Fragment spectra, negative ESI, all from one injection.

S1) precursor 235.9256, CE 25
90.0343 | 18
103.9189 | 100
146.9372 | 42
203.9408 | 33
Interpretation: Reads as inorganic or metal-containing ion. The spectrum may be mixed. RT 19.0 min.

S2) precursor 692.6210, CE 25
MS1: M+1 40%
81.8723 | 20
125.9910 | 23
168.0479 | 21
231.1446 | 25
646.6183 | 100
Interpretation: Tentative composition C43H82NO5-. RT 19.0 min.

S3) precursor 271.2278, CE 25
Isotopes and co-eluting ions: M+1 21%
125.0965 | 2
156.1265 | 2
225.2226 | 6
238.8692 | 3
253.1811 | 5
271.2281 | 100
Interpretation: Ion formula C16H31O3-; adduct and structure open. RT 18.9 min.

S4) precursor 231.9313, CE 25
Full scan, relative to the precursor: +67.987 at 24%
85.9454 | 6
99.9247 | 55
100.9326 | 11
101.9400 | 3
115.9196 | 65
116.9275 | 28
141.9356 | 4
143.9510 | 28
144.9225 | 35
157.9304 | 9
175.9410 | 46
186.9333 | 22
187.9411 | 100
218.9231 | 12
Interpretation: Reads as inorganic or metal-containing ion. RT 19.0 min.

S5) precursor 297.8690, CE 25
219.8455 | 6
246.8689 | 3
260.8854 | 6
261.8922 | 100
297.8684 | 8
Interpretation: Reads as inorganic or metal-containing ion. RT 18.9 min.

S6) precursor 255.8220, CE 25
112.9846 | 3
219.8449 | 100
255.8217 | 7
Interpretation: Reads as inorganic or metal-containing ion. A better scan would help confirm this. RT 19.0 min.

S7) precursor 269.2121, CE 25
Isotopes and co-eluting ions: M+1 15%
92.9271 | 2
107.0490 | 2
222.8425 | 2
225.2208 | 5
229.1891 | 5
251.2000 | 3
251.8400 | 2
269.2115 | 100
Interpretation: Ion formula C16H29O3-; adduct and structure open. A better scan would help confirm this. RT 18.9 min.

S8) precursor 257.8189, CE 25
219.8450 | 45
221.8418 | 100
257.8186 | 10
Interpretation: Reads as inorganic or metal-containing ion. RT 19.0 min.

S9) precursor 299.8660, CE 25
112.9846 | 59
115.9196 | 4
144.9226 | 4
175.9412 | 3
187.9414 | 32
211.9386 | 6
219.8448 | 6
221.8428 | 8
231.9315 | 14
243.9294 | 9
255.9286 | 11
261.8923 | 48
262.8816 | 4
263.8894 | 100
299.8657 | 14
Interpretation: Reads as inorganic or metal-containing ion. The spectrum may be mixed. RT 19.0 min.

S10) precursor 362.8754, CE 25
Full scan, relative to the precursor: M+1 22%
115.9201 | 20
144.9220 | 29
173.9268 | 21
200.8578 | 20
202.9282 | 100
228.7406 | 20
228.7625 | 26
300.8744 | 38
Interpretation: Reads as inorganic or metal-containing ion. RT 18.9 min.

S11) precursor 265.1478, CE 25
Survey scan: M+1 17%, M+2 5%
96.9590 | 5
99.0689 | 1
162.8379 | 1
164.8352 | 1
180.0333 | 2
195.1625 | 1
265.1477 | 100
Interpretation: Tentative composition C12H25O4S-. A better scan would help confirm this. RT 19.0 min.

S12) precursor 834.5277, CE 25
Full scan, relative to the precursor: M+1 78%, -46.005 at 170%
283.2632 | 74 "C18H35O2-"
301.1971 | 65
301.2366 | 78
303.2333 | 100 "C20H31O2-"
402.4313 | 38
766.5385 | 50
Interpretation: Tentative composition C46H77NO10P-. A better scan would help confirm this. RT 18.9 min.

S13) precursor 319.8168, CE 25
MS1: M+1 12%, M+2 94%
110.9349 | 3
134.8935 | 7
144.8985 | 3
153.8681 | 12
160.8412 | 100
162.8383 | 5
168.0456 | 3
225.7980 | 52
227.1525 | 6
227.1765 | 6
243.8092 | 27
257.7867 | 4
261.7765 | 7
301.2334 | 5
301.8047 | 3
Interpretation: Reads as inorganic or metal-containing ion. RT 18.9 min.

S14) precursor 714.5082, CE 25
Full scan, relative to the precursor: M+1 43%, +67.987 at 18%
198.8800 | 11
204.7995 | 14
227.0252 | 35
255.2321 | 39 "C16H31O2-"
279.2321 | 100 "C18H31O2-"
301.2126 | 25
417.2260 | 14
563.9094 | 13
593.1117 | 14
714.5021 | 36 "C39H73NO8P- (precursor)"
Interpretation: Likely formula C39H74NO8P ([M-H]-, ion C39H73NO8P-). A better scan would help confirm this. RT 18.9 min.

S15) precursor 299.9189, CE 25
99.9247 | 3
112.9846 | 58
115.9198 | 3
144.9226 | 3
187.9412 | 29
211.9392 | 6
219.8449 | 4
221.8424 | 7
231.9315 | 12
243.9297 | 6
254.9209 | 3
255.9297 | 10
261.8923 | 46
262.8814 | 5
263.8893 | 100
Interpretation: Reads as inorganic or metal-containing ion. The spectrum may be mixed. RT 19.0 min.

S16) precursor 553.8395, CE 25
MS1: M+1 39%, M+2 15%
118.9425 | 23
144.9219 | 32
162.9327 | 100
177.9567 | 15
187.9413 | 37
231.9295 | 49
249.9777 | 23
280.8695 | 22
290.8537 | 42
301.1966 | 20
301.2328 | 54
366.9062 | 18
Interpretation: Reads as inorganic or metal-containing ion. RT 18.9 min.

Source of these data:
Mass spectrometer: Thermo Q Exactive Plus Orbitrap
Run type: pooled QC
Method: negative mode, reversed phase C18
Sample: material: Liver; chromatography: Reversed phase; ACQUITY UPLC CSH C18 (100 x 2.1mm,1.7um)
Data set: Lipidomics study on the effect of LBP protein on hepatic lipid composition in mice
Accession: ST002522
